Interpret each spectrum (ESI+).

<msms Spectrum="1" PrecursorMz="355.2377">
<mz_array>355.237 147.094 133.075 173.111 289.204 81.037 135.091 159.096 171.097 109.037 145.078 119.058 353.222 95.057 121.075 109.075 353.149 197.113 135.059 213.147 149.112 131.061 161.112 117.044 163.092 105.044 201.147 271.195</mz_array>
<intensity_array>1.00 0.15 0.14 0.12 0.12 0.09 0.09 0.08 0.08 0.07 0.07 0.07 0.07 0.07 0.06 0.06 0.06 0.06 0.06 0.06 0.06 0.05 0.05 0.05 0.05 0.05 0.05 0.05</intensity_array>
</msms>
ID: Small ions: 135.091 C8H11N2+, 131.061 C8H7N2+, 117.044 C7H5N2+. No formula scored well. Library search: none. Observed at 3.8 min.

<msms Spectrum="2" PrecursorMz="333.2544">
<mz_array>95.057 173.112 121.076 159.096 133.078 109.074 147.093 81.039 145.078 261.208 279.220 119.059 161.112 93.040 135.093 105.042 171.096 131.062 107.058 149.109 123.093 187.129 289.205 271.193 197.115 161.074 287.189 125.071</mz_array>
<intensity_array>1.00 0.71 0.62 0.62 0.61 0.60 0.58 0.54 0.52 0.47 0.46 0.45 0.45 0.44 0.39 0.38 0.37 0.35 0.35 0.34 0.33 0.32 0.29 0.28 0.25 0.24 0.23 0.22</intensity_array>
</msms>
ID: Small ions: 125.071 C6H9N2O+, 121.076 C7H9N2+. No formula scored well. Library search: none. Observed at 3.8 min.

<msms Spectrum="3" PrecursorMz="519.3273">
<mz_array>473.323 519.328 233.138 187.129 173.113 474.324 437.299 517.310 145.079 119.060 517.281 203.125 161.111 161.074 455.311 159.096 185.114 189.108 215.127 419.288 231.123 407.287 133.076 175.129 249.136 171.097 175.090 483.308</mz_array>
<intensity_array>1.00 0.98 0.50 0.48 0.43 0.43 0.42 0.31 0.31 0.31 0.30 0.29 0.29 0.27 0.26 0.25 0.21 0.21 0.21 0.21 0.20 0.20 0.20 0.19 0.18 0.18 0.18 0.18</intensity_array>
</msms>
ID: Mass differences fit CH2O2 + H2O to 455.311. Small ions: 119.060 C7H7N2+. No formula scored well. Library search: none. Observed at 3.8 min.

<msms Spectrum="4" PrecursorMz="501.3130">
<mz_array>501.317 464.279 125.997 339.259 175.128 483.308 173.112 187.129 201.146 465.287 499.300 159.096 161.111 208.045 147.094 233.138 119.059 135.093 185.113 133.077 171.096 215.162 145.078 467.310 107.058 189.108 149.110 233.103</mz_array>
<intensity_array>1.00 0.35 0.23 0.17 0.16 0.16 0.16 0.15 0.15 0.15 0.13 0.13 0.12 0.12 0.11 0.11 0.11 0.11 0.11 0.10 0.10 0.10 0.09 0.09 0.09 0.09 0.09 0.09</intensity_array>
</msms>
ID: Mass differences fit C6H10O5 to 339.259. No formula scored well. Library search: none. Observed at 3.9 min.

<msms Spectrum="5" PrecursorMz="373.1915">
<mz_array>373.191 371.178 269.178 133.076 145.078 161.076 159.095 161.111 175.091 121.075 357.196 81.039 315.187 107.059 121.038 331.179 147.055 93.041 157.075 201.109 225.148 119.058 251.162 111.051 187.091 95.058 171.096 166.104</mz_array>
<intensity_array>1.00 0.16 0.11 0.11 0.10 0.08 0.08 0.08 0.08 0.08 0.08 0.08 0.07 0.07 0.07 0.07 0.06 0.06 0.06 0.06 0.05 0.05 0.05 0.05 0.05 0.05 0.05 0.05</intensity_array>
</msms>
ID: No formula scored well. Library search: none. Observed at 3.9 min.

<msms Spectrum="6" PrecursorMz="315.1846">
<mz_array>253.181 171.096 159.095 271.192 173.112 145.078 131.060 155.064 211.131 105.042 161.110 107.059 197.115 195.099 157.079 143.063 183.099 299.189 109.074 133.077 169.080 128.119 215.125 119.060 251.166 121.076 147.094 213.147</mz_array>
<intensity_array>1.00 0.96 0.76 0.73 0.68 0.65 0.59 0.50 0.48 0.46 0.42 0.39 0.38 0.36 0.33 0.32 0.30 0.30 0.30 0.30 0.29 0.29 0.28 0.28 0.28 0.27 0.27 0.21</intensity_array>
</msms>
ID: Small ions: 131.060 C8H7N2+, 121.076 C7H9N2+, 119.060 C7H7N2+. No formula scored well. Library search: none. Observed at 3.9 min.

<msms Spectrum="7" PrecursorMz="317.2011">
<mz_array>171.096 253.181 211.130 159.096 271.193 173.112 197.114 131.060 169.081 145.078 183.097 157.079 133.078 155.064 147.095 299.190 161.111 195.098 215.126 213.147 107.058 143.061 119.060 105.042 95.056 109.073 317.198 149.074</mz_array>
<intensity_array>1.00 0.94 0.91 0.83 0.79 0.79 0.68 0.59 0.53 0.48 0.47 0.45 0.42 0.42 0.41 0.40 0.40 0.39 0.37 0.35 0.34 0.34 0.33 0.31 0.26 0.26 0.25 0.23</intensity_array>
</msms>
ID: Mass differences fit H2O to 299.190. Small ions: 131.060 C8H7N2+, 119.060 C7H7N2+. No formula scored well. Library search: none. Observed at 3.9 min.

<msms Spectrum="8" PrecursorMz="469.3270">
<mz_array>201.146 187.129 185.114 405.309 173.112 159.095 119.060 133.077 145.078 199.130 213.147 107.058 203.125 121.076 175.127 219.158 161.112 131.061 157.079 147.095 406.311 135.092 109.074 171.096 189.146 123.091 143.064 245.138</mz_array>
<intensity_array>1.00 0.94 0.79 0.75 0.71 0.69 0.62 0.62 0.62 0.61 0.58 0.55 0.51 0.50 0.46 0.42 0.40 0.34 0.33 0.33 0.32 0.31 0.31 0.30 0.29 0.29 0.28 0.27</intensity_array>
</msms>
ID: Mass differences fit CH2O2 + H2O to 405.309. Small ions: 131.061 C8H7N2+, 121.076 C7H9N2+, 119.060 C7H7N2+. No formula scored well. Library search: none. Observed at 4.0 min.

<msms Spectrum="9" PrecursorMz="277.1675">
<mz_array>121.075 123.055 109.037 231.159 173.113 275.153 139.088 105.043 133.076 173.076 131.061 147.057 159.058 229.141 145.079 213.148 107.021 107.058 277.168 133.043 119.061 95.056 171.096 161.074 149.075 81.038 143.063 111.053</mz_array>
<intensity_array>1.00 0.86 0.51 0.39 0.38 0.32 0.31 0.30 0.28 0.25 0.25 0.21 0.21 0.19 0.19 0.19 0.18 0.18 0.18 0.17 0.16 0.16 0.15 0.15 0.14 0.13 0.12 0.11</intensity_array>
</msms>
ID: Small ions: 119.061 C7H7N2+. No formula scored well. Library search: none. Observed at 4.0 min.

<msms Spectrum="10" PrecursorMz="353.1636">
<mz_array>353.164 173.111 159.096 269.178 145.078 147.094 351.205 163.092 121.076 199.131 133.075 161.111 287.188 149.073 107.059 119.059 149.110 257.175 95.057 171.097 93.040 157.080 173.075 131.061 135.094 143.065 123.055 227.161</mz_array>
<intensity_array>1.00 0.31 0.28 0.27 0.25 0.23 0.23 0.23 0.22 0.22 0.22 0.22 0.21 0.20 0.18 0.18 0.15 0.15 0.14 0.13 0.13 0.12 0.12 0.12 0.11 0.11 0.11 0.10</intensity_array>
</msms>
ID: Small ions: 131.061 C8H7N2+, 123.055 C6H7N2O+, 121.076 C7H9N2+. No formula scored well. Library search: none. Observed at 4.0 min.

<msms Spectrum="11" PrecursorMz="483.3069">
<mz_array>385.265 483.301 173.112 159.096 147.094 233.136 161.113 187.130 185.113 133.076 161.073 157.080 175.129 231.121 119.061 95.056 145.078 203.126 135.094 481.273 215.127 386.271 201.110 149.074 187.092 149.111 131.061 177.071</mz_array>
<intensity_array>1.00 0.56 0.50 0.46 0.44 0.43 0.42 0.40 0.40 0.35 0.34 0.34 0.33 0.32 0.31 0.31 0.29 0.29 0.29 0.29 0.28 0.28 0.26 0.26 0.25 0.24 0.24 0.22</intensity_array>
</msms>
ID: Small ions: 119.061 C7H7N2+. No formula scored well. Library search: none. Observed at 4.0 min.

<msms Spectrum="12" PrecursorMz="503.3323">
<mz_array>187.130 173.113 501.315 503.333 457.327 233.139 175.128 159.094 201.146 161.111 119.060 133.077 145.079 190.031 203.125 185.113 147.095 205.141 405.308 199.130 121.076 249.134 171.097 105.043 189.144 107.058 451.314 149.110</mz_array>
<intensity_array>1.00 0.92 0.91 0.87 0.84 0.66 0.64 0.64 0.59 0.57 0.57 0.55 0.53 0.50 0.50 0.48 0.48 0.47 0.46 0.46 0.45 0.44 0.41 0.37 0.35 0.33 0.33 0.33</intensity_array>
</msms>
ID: Small ions: 121.076 C7H9N2+. No formula scored well. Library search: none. Observed at 4.2 min.

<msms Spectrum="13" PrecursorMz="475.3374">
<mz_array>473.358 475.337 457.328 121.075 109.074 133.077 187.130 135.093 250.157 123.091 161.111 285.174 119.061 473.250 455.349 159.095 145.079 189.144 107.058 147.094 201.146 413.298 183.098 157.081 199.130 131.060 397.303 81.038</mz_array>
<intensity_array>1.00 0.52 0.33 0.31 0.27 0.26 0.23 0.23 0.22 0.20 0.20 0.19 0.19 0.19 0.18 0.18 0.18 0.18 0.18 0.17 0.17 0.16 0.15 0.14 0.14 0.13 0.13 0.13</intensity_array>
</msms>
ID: Small ions: 131.060 C8H7N2+, 123.091 C7H11N2+, 119.061 C7H7N2+. No formula scored well. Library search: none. Observed at 4.2 min.

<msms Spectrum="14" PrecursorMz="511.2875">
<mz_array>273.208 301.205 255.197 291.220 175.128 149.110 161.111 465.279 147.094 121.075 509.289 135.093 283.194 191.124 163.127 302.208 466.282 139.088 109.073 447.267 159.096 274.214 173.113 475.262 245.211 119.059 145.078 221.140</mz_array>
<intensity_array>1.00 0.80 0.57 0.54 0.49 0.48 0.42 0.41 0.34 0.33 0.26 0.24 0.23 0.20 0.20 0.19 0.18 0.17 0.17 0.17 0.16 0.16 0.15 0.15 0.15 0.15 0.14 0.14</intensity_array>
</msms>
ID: No formula scored well. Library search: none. Observed at 4.2 min.

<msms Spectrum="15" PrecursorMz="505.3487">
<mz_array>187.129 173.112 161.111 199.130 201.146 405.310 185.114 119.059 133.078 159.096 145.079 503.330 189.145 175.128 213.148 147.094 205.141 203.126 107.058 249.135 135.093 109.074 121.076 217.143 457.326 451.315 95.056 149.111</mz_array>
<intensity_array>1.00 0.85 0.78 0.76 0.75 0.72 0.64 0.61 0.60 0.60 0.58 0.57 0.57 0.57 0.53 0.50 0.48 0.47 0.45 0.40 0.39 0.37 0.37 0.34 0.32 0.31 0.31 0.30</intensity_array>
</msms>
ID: Mass differences fit 3 H2O to 451.315. Small ions: 121.076 C7H9N2+. No formula scored well. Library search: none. Observed at 4.2 min.

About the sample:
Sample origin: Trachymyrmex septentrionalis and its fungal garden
Mass spectrometer: impact HD
Study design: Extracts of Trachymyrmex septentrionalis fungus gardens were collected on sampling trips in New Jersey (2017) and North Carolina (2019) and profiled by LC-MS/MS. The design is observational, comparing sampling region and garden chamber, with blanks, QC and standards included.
Sample: extract: dichloromethane:methanol 2:1; material: fungus garden; latitude and longitude as deposited: 39.87 N, 74.53 W
Project: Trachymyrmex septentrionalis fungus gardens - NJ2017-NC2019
Tags: Trachymyrmex septentrionalis, Fungus garden, Fungus-growing ants
MassIVE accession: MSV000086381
